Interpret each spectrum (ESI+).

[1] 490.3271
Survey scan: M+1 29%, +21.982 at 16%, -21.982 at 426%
tall (above 40% of base peak): 167.9831 / 434.2428 / 447.2845 [C21H45NaO6P+ (C2H5N lost)] | medium (10-40%): 149.9720 / 205.9969 / 360.2030 / 429.2826 / 490.3270 [C23H50NNaO6P+ (precursor)] | short (below 10%): 224.0079 / 342.1947
Assignment: Likely the lipid LPE O-18:0 (C23H50NO6P, [M+Na]+). Elutes at 16.6 min. CE 32.

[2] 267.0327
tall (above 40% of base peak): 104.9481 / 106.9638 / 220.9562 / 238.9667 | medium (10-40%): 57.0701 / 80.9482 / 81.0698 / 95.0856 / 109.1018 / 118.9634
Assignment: Likely inorganic or metal-containing ion. The spectrum may be mixed. Elutes at 16.6 min. CE 32.

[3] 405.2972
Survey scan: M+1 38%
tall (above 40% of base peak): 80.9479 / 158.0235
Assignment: Ion formula C23H42NaO4+; adduct and structure open. Another ion of the same compound would help confirm this. Elutes at 16.5 min. CE 32.

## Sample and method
Organism or sample type: Homo sapiens
Mass spectrometer: Thermo Q Exactive HF-X Orbitrap
Study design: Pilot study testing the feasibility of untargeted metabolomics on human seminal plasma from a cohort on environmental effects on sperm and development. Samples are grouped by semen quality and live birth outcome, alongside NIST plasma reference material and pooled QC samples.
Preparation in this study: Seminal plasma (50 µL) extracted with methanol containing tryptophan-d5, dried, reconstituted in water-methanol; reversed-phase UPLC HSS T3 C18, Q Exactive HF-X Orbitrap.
Clinical group: normal semen quality
Birth outcome: Live birth
Material: seminal plasma
Run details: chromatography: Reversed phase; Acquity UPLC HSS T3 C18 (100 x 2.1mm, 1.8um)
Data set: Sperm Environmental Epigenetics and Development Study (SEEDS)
